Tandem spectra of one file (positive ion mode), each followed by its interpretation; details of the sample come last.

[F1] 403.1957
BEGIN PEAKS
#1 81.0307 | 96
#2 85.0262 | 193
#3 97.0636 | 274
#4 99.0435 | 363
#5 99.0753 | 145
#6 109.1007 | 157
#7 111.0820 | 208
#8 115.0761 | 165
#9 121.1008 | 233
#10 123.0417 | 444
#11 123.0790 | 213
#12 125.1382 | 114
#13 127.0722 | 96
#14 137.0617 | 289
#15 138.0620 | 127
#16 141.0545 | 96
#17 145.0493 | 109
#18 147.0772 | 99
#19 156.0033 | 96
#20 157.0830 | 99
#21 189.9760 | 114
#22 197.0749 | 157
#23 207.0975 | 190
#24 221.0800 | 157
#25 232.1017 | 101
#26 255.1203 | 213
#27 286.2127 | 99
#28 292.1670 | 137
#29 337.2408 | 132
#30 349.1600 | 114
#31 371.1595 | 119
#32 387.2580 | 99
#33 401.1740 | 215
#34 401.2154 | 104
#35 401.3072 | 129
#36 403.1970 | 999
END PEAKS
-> Ion formula probably C19H31O9+. Another ion of the same compound would help confirm this. Observed at 9.4 min.

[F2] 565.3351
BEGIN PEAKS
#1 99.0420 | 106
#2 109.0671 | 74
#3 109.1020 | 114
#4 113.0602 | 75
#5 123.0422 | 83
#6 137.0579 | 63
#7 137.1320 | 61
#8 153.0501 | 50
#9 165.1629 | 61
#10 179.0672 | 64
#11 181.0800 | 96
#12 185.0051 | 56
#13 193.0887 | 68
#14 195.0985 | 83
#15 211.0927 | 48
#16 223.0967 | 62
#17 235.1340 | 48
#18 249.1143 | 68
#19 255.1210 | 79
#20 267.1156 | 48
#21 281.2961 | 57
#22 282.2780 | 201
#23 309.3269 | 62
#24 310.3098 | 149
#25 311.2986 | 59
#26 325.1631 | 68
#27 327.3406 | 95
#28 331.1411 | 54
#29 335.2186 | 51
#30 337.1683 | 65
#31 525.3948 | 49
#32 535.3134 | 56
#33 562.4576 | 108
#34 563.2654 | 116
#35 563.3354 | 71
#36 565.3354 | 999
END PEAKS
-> By mass alone: 137.1320 C10H17+, 113.0602 C6H9O2+, 109.1020 C8H13+. Observed at 9.4 min.

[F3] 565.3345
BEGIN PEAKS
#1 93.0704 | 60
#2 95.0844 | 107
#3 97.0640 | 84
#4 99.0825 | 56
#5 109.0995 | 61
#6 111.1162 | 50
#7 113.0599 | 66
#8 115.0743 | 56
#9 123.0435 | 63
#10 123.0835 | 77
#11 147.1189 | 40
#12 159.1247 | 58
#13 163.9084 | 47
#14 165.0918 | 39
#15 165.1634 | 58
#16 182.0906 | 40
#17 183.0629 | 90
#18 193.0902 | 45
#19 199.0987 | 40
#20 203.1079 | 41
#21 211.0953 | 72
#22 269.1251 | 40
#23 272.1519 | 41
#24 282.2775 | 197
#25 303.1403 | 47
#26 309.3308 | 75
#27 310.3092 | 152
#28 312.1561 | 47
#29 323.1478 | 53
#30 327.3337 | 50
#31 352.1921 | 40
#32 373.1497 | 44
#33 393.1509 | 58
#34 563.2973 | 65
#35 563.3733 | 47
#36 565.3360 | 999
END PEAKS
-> By mass alone: 165.1634 C12H21+, 111.1162 C8H15+, 93.0704 C7H9+. Observed at 9.4 min.

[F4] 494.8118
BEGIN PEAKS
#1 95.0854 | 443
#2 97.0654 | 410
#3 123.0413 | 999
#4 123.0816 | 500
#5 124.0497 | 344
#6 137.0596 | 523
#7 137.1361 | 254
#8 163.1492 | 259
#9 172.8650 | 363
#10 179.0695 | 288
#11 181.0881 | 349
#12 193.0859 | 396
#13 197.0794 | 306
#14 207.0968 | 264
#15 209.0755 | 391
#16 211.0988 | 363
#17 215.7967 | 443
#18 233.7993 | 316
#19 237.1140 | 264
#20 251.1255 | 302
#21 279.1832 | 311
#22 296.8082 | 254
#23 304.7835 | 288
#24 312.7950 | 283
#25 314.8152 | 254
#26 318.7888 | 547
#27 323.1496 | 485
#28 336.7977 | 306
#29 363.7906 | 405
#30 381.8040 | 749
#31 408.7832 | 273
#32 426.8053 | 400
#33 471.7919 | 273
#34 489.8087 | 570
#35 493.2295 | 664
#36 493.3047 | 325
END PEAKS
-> By mass alone: 163.1492 C12H19+, 123.0816 C8H11O+, 97.0654 C6H9O+, 95.0854 C7H11+. Observed at 9.5 min.

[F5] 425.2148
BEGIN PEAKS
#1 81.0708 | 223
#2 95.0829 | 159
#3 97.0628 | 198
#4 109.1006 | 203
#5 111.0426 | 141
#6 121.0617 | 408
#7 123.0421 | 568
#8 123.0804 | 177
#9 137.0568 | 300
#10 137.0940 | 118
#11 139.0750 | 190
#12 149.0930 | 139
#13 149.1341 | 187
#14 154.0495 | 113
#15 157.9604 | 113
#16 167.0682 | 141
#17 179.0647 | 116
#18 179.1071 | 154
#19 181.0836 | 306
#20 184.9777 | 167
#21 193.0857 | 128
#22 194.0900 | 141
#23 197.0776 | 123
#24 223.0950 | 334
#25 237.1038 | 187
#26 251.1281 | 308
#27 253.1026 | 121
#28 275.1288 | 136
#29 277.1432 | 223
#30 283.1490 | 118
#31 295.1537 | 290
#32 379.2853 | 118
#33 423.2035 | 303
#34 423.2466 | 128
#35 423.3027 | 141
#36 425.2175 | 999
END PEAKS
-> Ion formula probably C20H34NaO8+. This spectrum alone may not be enough to confirm it. Observed at 9.5 min.
Peak assignments: 81.0708 C6H9+ | 97.0628 C4H10NaO+ | 109.1006 C8H13+ | 111.0426 C4H8NaO2+ | 121.0617 C6H10NaO+ | 123.0421 C5H8NaO2+ | 123.0804 C8H11O+ | 137.0568 C6H10NaO2+ | 137.0940 C7H14NaO+ | 139.0750 C8H11O2+ | 149.0930 C8H14NaO+ | 167.0682 C7H12NaO3+ | 179.1071 C11H15O2+ | 181.0836 C8H14NaO3+ | 193.0857 C11H13O3+ | 197.0776 C8H14NaO4+ | 223.0950 C10H16NaO4+ | 251.1281 C14H19O4+ | 277.1432 C14H22NaO4+ | 425.2175 C20H34NaO8+ (precursor)

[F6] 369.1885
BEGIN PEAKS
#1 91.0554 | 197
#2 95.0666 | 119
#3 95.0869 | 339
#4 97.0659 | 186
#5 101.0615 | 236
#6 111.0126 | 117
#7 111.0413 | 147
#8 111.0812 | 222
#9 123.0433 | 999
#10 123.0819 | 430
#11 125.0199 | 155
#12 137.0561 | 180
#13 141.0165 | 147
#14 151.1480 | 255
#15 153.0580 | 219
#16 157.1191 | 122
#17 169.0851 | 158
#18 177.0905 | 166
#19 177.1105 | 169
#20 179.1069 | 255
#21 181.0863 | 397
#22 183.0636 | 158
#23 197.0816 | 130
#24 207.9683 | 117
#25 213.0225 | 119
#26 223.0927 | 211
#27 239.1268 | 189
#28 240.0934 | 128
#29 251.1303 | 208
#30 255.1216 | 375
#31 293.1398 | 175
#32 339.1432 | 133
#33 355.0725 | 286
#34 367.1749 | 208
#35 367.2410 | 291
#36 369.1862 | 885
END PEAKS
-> By mass alone: 151.1480 C11H19+, 111.0812 C7H11O+, 97.0659 C6H9O+, 91.0554 C7H7+. Often a marker: 91.0554 (benzyl or tropylium); isomers are possible. Observed at 9.5 min.

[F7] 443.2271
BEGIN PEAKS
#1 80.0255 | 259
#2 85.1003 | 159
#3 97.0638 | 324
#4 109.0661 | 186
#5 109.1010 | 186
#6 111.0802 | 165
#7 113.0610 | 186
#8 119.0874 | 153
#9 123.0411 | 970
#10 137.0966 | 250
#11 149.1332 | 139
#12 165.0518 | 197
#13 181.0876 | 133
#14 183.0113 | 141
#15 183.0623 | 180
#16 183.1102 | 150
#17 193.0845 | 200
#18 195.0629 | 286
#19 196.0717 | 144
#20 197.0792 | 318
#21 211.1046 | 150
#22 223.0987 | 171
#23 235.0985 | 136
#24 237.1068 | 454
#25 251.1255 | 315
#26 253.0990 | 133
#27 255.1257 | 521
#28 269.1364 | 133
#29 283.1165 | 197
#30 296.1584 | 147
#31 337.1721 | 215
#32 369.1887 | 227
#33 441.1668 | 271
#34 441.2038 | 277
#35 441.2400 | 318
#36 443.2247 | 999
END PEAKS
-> By mass alone: 149.1332 C11H17+, 137.0966 C9H13O+, 109.1010 C8H13+, 85.1003 C6H13+. Observed at 9.5 min.

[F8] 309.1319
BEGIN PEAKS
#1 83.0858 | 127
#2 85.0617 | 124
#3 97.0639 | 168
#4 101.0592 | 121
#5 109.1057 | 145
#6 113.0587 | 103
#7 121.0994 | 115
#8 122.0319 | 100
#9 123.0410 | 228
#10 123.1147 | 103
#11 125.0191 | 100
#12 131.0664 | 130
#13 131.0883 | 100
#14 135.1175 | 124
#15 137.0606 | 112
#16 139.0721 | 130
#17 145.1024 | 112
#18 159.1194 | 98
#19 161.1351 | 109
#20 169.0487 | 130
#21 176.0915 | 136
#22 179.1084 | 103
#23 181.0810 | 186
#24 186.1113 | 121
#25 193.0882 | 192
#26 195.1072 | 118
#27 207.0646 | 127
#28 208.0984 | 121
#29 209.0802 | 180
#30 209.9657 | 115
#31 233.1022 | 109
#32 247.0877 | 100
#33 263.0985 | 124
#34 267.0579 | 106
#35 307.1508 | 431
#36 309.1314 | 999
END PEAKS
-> By mass alone: 145.1024 C11H13+, 135.1175 C10H15+, 83.0858 C6H11+. Observed at 9.5 min.

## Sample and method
MS platform: maXis
Run type: blank
Method: maXis
Dataset: UCSF E lenta cultures of 30 isolates
